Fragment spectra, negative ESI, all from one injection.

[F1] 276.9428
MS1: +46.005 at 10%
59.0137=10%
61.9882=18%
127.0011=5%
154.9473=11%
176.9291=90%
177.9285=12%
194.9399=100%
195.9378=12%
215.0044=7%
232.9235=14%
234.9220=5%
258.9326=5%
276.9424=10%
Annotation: Reads as inorganic or metal-containing ion. RT = 1.9 min Collision energy 30.

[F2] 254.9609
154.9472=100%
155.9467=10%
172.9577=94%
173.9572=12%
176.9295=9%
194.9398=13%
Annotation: Reads as inorganic or metal-containing ion. RT = 1.9 min Collision energy 30.

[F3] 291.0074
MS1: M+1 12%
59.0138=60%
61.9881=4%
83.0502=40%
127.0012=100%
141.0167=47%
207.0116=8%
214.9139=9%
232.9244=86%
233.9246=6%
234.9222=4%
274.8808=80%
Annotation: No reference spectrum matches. Formula: undetermined. Low-mass fragments fit 83.0502 C5H7O-, 59.0138 C2H3O2-. RT = 1.9 min Collision energy 30.

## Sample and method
Source: Homo sapiens
MS platform: Thermo Q Exactive Orbitrap
Sample metadata: clinical group: healthy control; material: blood serum; chromatography: Reversed phase; ACQUITY UPLC BEH C18 (50 x 2.1 mm, 1.7 µm); sample source: Blood serum; treatment: C
Title: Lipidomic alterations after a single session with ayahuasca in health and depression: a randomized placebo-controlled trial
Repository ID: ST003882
